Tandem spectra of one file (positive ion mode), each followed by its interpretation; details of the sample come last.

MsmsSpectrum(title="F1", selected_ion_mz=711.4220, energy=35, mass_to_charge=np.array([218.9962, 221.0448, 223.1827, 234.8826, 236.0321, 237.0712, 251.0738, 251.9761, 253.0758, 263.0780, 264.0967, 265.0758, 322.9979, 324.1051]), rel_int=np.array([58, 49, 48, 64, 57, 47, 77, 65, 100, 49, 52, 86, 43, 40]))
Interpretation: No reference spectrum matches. Formula candidates: C32H65N4O9P2+ (91% of fragment height). Observed at 6108 s.

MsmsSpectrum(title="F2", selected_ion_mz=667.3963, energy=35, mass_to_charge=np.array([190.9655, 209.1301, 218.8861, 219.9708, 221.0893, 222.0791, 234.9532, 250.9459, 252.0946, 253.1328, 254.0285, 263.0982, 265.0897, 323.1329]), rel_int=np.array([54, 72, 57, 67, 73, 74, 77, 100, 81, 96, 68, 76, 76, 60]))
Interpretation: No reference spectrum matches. Formula candidates: C30H61N4O8P2+ (91% of fragment height). Observed at 6122 s.

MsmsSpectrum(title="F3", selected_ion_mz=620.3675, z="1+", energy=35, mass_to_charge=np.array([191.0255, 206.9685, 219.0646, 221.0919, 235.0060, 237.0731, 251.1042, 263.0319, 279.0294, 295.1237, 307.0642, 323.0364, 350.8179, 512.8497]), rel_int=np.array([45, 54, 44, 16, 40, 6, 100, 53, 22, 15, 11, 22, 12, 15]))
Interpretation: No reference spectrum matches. Formula candidates: C29H55N3O9P+ (82% of fragment height). Observed at 6133 s.

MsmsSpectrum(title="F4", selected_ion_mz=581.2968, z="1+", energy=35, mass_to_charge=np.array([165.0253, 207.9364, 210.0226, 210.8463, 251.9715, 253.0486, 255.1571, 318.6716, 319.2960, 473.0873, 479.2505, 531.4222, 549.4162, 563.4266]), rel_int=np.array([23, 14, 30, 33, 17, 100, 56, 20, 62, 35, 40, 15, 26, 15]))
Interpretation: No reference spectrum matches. Formula candidates: C25H50N4O5PS2+ (64% of fragment height). Observed at 6151 s.

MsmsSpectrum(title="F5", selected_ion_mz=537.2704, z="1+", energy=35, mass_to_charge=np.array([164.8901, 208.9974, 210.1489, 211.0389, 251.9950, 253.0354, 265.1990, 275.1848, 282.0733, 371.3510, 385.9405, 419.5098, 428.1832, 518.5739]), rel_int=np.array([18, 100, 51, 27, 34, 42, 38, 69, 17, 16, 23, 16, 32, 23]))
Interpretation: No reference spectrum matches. No formula scored well. Observed at 6167 s.

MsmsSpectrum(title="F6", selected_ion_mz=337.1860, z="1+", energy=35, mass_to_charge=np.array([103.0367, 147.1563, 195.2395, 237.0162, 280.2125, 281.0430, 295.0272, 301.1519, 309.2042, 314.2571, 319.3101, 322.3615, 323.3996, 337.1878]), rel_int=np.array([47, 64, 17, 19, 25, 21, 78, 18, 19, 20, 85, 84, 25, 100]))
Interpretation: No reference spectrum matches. No formula scored well. Observed at 6217 s.

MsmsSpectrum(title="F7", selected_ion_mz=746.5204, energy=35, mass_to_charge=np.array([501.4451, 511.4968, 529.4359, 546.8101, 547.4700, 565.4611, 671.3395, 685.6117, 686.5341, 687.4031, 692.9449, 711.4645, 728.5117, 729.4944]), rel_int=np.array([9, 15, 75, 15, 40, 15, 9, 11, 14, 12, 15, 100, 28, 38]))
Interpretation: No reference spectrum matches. No formula scored well. Mass differences fit NH3 to 729.4944, H2O to 728.5117. Observed at 6227 s.

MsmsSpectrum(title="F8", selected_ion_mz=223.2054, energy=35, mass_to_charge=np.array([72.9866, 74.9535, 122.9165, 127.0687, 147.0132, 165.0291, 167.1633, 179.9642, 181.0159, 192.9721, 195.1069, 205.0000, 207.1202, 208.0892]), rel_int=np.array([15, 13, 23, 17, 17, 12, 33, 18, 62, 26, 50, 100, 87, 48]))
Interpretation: Best ion formula, uncertain: C15H27O+. This scan alone may not settle the call. Some main peaks are unassigned, so the spectrum may be mixed. Observed at 6248 s.

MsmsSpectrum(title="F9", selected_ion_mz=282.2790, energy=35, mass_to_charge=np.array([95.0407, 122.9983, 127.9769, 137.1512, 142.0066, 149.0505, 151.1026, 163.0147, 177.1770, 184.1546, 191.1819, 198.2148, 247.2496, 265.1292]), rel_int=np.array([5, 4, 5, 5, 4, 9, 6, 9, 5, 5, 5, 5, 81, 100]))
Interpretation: Best ion formula, uncertain: C18H36NO+. Some main peaks are unassigned, so the spectrum may be mixed. Observed at 6291 s.

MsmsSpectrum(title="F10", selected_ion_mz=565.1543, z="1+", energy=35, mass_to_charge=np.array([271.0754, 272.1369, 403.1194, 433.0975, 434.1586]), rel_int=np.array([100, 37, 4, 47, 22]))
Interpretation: Best ion formula, uncertain: C26H29O14+. This scan alone may not settle the call. (p = 0.71). Observed at 6309 s.
Peaks: 434.1586 C22H26O9+• | 433.0975 C17H21O13+ | 403.1194 C24H19O6+ | 271.0754 C19H11O2+

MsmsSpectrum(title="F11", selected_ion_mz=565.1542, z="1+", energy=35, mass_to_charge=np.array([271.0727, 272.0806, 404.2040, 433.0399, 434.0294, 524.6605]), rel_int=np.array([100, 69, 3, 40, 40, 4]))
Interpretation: Best ion formula, uncertain: C26H29O14+. This scan alone may not settle the call. Observed at 6311 s.

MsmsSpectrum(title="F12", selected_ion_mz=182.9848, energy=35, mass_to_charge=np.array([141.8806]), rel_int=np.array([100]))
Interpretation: Reads as inorganic or metal-containing ion. (p = 0.65) The spectrum may be mixed. Observed at 6313 s.

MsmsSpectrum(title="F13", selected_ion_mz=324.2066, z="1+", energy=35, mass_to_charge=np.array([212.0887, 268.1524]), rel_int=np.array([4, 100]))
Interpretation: Best ion formula, uncertain: C20H26N3O+. This scan alone may not settle the call. Some main peaks are unassigned, so the spectrum may be mixed. Observed at 6317 s.

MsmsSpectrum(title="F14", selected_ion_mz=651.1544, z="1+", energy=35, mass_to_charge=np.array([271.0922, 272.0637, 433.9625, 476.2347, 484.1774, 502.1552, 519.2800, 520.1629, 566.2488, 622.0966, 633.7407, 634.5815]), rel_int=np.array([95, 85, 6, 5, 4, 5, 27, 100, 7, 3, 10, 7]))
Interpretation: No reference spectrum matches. Formula candidates: C23H32N4O16P+ (59% of fragment height). Observed at 6318 s.

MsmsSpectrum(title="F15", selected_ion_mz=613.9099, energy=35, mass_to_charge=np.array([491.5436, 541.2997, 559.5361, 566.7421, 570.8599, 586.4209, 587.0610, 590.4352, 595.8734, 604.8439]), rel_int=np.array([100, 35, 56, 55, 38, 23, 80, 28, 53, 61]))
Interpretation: Reads as inorganic or metal-containing ion. (p = 0.65) The spectrum may be mixed. Observed at 6335 s.

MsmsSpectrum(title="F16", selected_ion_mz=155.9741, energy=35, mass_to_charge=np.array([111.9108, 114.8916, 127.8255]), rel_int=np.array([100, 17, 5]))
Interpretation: Reads as inorganic or metal-containing ion. (p = 0.65). Observed at 6335 s.

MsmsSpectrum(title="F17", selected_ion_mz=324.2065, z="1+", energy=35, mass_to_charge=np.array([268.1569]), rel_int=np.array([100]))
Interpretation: Best ion formula, uncertain: C20H26N3O+. (p = 0.58). Observed at 6351 s.
Peaks: 268.1569 C17H20N2O+•

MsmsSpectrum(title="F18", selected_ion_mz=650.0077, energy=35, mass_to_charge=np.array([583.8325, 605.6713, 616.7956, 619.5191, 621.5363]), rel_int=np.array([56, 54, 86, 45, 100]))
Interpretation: Reads as inorganic or metal-containing ion. (p = 0.65) The spectrum may be mixed. Observed at 6366 s.

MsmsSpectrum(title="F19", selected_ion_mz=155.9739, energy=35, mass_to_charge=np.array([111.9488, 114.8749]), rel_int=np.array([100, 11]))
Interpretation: Reads as inorganic or metal-containing ion. (p = 0.65). Observed at 6380 s.

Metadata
Listed for the study as a whole: Petroselinum crispum, blank sample
MS platform: LTQ-FT (Thermo Fisher Scientific)
This injection: cultivar: Paramount; organism: Petroselinum crispum; tissue: shoot; treatment: greenhouse grown
Data set: LC-MS analysis of parsley
